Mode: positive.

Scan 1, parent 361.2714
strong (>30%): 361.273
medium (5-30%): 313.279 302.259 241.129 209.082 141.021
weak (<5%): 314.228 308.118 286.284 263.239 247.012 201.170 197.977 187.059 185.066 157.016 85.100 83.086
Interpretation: Low-mass fragments fit 85.100 C6H13+, 83.086 C6H11+. RT = 5.2 min

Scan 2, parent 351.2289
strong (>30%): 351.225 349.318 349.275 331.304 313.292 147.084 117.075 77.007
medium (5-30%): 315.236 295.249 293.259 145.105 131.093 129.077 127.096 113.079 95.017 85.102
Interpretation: Ion formula probably C22H32NaO2+. Another ion of the same compound would help confirm this. Some main peaks are unassigned, so the spectrum may be mixed. RT = 5.2 min

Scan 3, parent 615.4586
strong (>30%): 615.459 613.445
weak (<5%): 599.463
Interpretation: Ion formula probably C36H64NaO6+. RT = 5.5 min

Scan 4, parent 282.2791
strong (>30%): 282.280 [precursor]
medium (5-30%): 265.252 [C18H33O+ (NH3 lost)] 247.241 [C18H31+ (H2O + NH3 lost)] 163.148 135.118 [C10H15+ (C8H21NO lost)] 128.110 111.081 [C7H11O+ (C11H25N lost)] 109.102 [C8H13+ (C10H23NO lost)] 107.086 [C8H11+ (C10H25NO lost)] 83.088
weak (<5%): 248.246 212.199 [C13H26NO+ (C5H10 lost)] 184.173 153.125 137.133 [C10H17+ (C8H19NO lost)] 121.102 [C9H13+ (C9H23NO lost)] 114.095 81.071 [C6H9+]
Interpretation: The ion is C18H36NO+. RT = 5.2 min

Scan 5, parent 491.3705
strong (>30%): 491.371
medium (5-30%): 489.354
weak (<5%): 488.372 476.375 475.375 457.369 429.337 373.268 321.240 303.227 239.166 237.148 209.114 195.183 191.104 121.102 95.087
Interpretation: C28H52NaO5+; most likely C28H52O5 as [M+Na]+. No structure assigned. RT = 5.4 min

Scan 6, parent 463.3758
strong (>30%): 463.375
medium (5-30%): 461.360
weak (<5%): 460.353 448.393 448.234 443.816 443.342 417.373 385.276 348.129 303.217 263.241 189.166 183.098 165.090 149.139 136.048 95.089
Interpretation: Ion formula probably C29H51O4+. A better scan would help confirm this. RT = 5.5 min

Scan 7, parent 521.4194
strong (>30%): 521.418 [precursor] 519.405 503.408 [C32H55O4+ (H2O lost)] 405.372 [C27H49O2+ (C5H8O3 lost)] 391.356 [C26H47O2+ (C6H10O3 lost)] 379.282 [C23H39O4+ (C9H18O lost)] 129.054 [C6H9O3+] 111.045 [C6H7O2+]
medium (5-30%): 504.418 501.397 485.399 [C32H53O3+ (2 H2O lost)] 467.381 343.257 224.179 205.159 [C14H21O+] 165.126 [C11H17O+] 161.131 [C12H17+] 101.061 [C5H9O2+]
Interpretation: Ion formula probably C32H57O5+. A better scan would help confirm this. RT = 5.4 min

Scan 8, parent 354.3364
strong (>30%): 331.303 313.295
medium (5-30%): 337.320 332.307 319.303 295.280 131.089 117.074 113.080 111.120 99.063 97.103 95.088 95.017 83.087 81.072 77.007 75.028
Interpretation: Ion formula probably C22H44NO2+. Some main peaks are unassigned, so the spectrum may be mixed. RT = 5.3 min

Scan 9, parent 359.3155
strong (>30%): 341.306 [C21H41O3+ (H2O lost)] 267.269 [C18H35O+ (C3H8O3 lost)] 85.102 [C6H13+] 75.045 [C3H7O2+]
medium (5-30%): 342.308 285.277 [C18H37O2+ (C3H6O2 lost)] 268.284 267.168 249.264 152.155 137.134 [C10H17+] 123.119 111.124 109.099 97.101 [C7H13+] 95.089 83.087 [C6H11+] 81.074
Interpretation: Likely the lipid MG 18:0 (C21H42O4, [M+H]+). RT = 5.6 min

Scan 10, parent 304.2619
strong (>30%): 304.265 287.237 [C18H32NaO+ (NH3 lost)]
medium (5-30%): 302.669 302.309 302.272 286.251 [C18H33NNa+ (H2O lost)] 267.214 261.192 259.246 189.126 [C11H18NaO+ (C7H17N lost)] 185.130 161.132 [C12H17+ (C6H18NNaO lost)] 123.119 [C9H15+ (C9H20NNaO lost)] 121.102 [C9H13+ (C9H22NNaO lost)] 117.070
Interpretation: A weak lead: FA 18:1 amide, C18H35NO, [M+Na]+. Another ion of the same compound would help confirm this. RT = 5.2 min

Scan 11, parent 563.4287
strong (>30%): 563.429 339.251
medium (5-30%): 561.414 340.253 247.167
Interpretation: Ion formula probably C32H60NaO6+. RT = 5.5 min

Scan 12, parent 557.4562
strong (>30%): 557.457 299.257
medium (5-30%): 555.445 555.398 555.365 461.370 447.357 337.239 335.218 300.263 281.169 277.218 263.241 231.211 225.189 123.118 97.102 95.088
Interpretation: The ion is C36H61O4+. A better scan would help confirm this. RT = 5.5 min

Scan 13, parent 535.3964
strong (>30%): 535.397 [precursor] 339.250 [C20H35O4+ (C12H20O2 lost)]
medium (5-30%): 533.381 340.254 283.186
weak (<5%): 533.302 521.419 519.402 503.413 391.364 363.288 [C23H39O3+ (C9H16O3 lost)] 311.224 279.230 237.150 219.136 [C14H19O2+]
Interpretation: Ion formula probably C32H55O6+. A better scan would help confirm this. RT = 5.3 min

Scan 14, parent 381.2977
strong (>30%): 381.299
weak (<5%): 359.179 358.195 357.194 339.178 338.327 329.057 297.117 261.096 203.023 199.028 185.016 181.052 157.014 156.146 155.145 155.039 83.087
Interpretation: The ion is C21H42NaO4+. Another ion of the same compound would help confirm this. RT = 5.5 min

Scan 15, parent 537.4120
strong (>30%): 537.413 [precursor] 535.396
medium (5-30%): 521.419 519.403 [C30H56NaO5+ (H2O lost)] 497.289 340.262 339.253 299.259 [C18H35O3+] 281.245 256.267 245.226 223.167 223.060 189.165 [C14H21+] 165.124 [C9H18NaO+] 129.056 [C6H9O3+] 81.072
weak (<5%): 279.238
Interpretation: C30H58NaO6+; most likely C30H58O6 as [M+Na]+. No structure assigned. Another ion of the same compound would help confirm this. RT = 5.5 min

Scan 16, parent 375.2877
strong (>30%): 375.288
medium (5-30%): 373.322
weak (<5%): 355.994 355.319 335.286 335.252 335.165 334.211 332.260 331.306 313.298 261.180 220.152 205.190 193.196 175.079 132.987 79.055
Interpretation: Ion formula probably C22H40NaO3+. Another ion of the same compound would help confirm this. RT = 5.3 min

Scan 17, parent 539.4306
strong (>30%): 537.417 522.420 521.422 [C32H57O5+ (H2O lost)] 503.412 [C32H55O4+ (2 H2O lost)] 391.358 [C26H47O2+ (C6H12O4 lost)]
medium (5-30%): 523.429 505.427 504.417 485.398 [C32H53O3+ (3 H2O lost)] 467.388 [C32H51O2+ (H8O4 lost)] 392.357 379.289 355.069 343.264 263.237 [C18H31O+] 223.168 [C14H23O2+] 129.057 111.045 [C6H7O2+]
Interpretation: Ion formula probably C32H59O6+. RT = 5.4 min

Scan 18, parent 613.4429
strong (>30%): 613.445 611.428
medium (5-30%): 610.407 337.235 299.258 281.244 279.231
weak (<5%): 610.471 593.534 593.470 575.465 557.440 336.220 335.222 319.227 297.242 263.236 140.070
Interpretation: Ion formula probably C38H61O6+. A better scan would help confirm this. RT = 5.4 min

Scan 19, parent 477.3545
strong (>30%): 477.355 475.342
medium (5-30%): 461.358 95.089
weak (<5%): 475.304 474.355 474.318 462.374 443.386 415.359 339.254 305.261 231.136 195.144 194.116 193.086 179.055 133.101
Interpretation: Ion formula probably C29H49O5+. A better scan would help confirm this. RT = 5.3 min

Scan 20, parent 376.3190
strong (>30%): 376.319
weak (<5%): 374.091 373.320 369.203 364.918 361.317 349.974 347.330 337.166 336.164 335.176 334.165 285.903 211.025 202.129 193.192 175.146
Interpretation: Ion formula probably C24H42NO2+. A better scan would help confirm this. RT = 5.3 min

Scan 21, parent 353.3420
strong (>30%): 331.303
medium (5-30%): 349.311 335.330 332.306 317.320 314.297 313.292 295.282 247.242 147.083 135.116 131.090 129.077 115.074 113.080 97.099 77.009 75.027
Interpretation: Ion formula probably C23H45O2+. This spectrum alone may not be enough to confirm it. Some main peaks are unassigned, so the spectrum may be mixed. RT = 5.6 min

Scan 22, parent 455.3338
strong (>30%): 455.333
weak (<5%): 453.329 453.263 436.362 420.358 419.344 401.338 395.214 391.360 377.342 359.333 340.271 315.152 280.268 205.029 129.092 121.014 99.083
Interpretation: Ion formula probably C24H48NaO6+. Another ion of the same compound would help confirm this. RT = 5.4 min

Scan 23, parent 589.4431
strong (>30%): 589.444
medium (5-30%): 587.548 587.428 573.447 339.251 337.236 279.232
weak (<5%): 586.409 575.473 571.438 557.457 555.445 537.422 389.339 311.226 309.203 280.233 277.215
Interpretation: Unassigned. RT = 5.6 min

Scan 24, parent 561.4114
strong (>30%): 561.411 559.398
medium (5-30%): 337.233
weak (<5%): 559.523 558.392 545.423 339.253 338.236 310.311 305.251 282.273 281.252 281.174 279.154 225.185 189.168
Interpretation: Ion formula probably C32H58NaO6+. A better scan would help confirm this. RT = 5.3 min

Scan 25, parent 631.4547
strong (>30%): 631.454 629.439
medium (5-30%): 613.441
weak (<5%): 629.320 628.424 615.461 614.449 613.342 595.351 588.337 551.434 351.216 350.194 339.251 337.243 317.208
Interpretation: Mass differences fit H2O to 613.441. RT = 5.4 min

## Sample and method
Species: Homo sapiens
MS platform: maXis
Preparation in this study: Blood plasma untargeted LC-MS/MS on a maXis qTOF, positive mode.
Time: 060 min after dosing
Method: LC-MS/MS positive mode maXis
Material: blood plasma
Clinical group: before antibiotics
Treatment: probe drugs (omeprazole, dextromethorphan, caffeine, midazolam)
Dataset: INN - Drug Metabolism Blood
Accession: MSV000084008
